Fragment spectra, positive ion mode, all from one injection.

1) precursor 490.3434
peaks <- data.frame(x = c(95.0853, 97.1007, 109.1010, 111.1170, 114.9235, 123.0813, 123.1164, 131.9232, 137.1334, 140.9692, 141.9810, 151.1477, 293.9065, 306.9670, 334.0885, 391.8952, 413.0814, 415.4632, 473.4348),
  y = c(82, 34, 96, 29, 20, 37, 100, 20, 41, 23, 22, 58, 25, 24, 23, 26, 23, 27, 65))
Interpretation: Fragments with one fitting formula: 151.1477 C11H19+, 123.1164 C9H15+, 111.1170 C8H15+, 109.1010 C8H13+, 97.1007 C7H13+, 95.0853 C7H11+. Observed at 2341 s.

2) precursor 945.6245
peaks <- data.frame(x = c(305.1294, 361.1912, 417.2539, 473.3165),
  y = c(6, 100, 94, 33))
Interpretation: Tentative composition C58H91O6P2+. Observed at 2348 s.
Possible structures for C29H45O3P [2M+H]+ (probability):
- bis(2,4-ditert-butylphenyl) methyl phosphite, COP(Oc1ccc(C(C)(C)C)cc1C(C)(C)C)Oc1ccc(C(C)(C)C)cc1C(C)(C)C, p=0.29
- CC(C)(C)c1ccc(OP(C)(=O)Oc2ccc(C(C)(C)C)cc2C(C)(C)C)c(C(C)(C)C)c1, p=0.11
- none of these, p=0.60

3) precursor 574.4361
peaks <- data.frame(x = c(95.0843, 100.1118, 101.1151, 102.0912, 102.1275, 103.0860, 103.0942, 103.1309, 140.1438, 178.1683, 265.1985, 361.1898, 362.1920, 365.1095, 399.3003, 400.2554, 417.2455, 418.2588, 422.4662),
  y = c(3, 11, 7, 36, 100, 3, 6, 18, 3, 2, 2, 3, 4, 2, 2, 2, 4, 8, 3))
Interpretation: Fragments with one fitting formula: 102.1275 C6H16N+, 100.1118 C6H14N+. Observed at 2348 s.

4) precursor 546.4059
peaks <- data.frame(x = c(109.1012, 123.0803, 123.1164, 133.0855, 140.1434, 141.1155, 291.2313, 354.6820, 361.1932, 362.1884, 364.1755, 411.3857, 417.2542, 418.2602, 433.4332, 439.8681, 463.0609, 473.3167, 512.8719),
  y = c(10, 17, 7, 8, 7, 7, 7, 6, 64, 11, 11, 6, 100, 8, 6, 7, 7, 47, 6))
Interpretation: Fragments with one fitting formula: 140.1434 C9H18N+, 123.1164 C9H15+, 109.1012 C8H13+. Observed at 2354 s.

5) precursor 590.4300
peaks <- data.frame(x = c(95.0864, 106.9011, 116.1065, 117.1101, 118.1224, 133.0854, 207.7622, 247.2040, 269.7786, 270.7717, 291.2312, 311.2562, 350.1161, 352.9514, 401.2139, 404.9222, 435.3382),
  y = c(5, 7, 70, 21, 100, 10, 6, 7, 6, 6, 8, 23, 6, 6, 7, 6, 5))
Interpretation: Fragments with one fitting formula: 118.1224 C6H16NO+. Tentative formulas, best first: C35H61NO4P+ (score 0.17, explains 56%). Observed at 2355 s.

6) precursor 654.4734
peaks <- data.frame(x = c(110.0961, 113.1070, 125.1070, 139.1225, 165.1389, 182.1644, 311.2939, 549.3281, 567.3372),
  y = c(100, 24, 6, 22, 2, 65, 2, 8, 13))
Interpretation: Fragments with one fitting formula: 139.1225 C8H15N2+, 125.1070 C7H13N2+, 113.1070 C6H13N2+, 110.0961 C7H12N+. Observed at 2356 s.

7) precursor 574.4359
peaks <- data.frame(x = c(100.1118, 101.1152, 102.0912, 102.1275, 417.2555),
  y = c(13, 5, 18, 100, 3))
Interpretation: Fragments with one fitting formula: 102.1275 C6H16N+, 100.1118 C6H14N+. Observed at 2357 s.

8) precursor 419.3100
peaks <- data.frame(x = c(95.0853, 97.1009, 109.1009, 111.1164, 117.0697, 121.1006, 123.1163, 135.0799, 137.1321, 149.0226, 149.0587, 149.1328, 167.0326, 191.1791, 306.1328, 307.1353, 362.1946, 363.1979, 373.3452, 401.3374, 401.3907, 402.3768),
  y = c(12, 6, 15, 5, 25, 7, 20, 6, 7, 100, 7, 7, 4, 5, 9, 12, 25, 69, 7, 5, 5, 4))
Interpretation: Fragments with one fitting formula: 149.1328 C11H17+, 137.1321 C10H17+, 123.1163 C9H15+, 121.1006 C9H13+, 117.0697 C9H9+, 109.1009 C8H13+, 97.1009 C7H13+, 95.0853 C7H11+. Observed at 2370 s.

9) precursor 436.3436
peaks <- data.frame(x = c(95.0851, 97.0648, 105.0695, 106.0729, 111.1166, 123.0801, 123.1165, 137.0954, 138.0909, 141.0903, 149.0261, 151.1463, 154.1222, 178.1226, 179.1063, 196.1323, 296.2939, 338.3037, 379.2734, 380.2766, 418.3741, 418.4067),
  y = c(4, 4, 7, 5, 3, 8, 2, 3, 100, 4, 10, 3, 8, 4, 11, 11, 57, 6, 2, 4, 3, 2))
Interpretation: Fragments with one fitting formula: 105.0695 C8H9+. Tentative formulas, best first: C23H50NO4S+ (score 0.18, explains 84%). Observed at 2375 s.

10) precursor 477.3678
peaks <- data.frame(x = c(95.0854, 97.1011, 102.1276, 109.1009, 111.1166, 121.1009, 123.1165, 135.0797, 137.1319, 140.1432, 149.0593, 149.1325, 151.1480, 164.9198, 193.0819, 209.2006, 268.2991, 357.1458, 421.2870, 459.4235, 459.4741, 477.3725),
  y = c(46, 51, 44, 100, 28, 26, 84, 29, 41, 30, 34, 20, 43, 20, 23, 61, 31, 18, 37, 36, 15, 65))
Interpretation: Fragments with one fitting formula: 151.1480 C11H19+, 140.1432 C9H18N+, 137.1319 C10H17+, 123.1165 C9H15+, 109.1009 C8H13+, 102.1276 C6H16N+, 97.1011 C7H13+, 95.0854 C7H11+. Tentative formulas, best first: C28H49N2O4+ (score 0.23, explains 79%). Observed at 2375 s.

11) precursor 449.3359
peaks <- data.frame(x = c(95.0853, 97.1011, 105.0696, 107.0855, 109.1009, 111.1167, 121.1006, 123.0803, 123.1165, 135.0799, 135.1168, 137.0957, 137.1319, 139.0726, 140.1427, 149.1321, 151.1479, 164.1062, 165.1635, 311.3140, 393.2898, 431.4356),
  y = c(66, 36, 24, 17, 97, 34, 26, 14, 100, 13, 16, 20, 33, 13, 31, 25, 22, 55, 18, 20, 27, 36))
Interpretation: Fragments with one fitting formula: 140.1427 C9H18N+, 137.1319 C10H17+, 123.1165 C9H15+, 121.1006 C9H13+, 111.1167 C8H15+, 109.1009 C8H13+, 97.1011 C7H13+, 95.0853 C7H11+. Tentative formulas, best first: C26H45N2O4+ (score 0.44, explains 91%). Observed at 2377 s.

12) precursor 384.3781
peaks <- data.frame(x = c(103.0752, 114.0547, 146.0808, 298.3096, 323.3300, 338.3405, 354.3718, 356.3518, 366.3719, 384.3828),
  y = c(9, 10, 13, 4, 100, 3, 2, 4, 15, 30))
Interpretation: Fragments with one fitting formula: 146.0808 C6H12NO3+, 114.0547 C5H8NO2+. Observed at 2383 s.

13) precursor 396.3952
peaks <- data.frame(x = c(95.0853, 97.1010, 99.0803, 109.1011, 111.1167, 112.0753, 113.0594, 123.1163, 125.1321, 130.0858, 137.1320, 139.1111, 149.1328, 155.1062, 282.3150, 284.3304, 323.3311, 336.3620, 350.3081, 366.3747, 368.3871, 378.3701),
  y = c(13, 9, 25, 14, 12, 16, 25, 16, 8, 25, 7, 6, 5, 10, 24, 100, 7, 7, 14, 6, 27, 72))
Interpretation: Fragments with one fitting formula: 149.1328 C11H17+, 137.1320 C10H17+, 125.1321 C9H17+, 123.1163 C9H15+, 111.1167 C8H15+, 109.1011 C8H13+, 97.1010 C7H13+, 95.0853 C7H11+. Observed at 2385 s.

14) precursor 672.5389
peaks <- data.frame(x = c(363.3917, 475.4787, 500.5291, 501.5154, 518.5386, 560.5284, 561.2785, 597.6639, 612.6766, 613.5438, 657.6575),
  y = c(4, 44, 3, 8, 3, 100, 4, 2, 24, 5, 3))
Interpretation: Reads as inorganic or metal-containing ion. This scan alone may not settle the call. Observed at 2387 s.

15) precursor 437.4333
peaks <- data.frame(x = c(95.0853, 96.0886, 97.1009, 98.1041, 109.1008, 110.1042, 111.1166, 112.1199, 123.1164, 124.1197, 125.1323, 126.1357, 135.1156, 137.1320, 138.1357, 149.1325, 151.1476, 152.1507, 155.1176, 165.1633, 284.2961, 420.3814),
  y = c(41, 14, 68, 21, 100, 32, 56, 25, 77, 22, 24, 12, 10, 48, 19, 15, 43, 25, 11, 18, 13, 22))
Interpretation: Peaks explained: 123.1164 C9H15+, 111.1166 C8H15+, 109.1008 C8H13+, 97.1009 C7H13+. Tentative composition C29H57O2+. Observed at 2395 s.

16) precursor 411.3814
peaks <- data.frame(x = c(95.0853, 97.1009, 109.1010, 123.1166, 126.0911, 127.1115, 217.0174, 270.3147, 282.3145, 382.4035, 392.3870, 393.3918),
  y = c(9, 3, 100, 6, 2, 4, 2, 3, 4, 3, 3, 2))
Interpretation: Fragment formulas: 123.1166 C9H15+, 109.1010 C8H13+, 95.0853 C7H11+. Tentative composition C26H51O3+. Observed at 2400 s.

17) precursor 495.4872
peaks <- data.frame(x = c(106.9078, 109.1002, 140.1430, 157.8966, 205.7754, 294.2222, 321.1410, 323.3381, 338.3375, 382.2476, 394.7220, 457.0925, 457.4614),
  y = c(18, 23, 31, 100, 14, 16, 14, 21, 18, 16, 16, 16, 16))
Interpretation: Tentative composition C31H63N2O2+. This scan alone may not settle the call. Observed at 2403 s.

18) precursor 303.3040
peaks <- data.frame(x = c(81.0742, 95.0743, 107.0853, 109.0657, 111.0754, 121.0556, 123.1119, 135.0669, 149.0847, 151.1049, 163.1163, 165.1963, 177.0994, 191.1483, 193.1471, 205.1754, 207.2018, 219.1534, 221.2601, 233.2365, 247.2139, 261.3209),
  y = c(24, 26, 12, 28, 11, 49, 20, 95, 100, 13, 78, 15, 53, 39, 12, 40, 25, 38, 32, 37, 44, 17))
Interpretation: Ion formula C22H39+; adduct and structure open. This scan alone may not settle the call. Some main peaks are unassigned, so the spectrum may be mixed. Observed at 2405 s.

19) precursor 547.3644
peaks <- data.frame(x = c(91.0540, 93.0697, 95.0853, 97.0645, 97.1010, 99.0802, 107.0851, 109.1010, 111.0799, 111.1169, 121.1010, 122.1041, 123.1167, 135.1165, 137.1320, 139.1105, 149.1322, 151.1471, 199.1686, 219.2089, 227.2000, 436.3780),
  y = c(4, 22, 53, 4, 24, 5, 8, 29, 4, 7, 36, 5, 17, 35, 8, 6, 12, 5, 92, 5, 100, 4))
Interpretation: Fragments with one fitting formula: 149.1322 C11H17+, 135.1165 C10H15+, 123.1167 C9H15+, 121.1010 C9H13+, 109.1010 C8H13+, 97.1010 C7H13+, 95.0853 C7H11+, 93.0697 C7H9+. Tentative formulas, best first: C29H55O7S+ (score 0.21, explains 95%). Observed at 2406 s.

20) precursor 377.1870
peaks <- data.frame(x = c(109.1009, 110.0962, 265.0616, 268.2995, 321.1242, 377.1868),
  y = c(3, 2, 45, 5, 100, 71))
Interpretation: Neutral losses: C4H8 to 321.1242. Tentative composition C21H30O4P+. Observed at 2407 s.
Possible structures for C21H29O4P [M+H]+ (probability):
- bis(4-tert-butylphenyl) methyl phosphate, COP(=O)(Oc1ccc(C(C)(C)C)cc1)Oc1ccc(C(C)(C)C)cc1, p=0.13
- bis(2-tert-butylphenyl) methyl phosphate, COP(=O)(Oc1ccccc1C(C)(C)C)Oc1ccccc1C(C)(C)C, p=0.04
- none of these, p=0.83

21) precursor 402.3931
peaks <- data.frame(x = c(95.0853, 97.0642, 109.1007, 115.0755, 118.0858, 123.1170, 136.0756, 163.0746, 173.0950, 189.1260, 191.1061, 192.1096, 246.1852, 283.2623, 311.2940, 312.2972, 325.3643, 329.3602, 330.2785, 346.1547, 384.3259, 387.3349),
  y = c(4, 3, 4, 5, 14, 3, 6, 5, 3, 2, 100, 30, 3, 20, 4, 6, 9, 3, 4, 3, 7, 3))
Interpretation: Tentative composition C24H52NO3+. This scan alone may not settle the call. Observed at 2419 s.

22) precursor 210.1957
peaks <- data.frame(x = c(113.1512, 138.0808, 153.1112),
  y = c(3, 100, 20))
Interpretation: Ion formula C12H24N3+; adduct and structure open. This scan alone may not settle the call. Some main peaks are unassigned, so the spectrum may be mixed. Observed at 2428 s.

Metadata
Organism or sample type: Homo sapiens
Instrument: LTQ Orbitrap Velos
Sample metadata: material: primary human airway epithelial cells; time: 48 h; treatment: mock infection; method: lipidomics LC-MS/MS positive mode, HSS T3 column, LTQ Orbitrap Velos
Data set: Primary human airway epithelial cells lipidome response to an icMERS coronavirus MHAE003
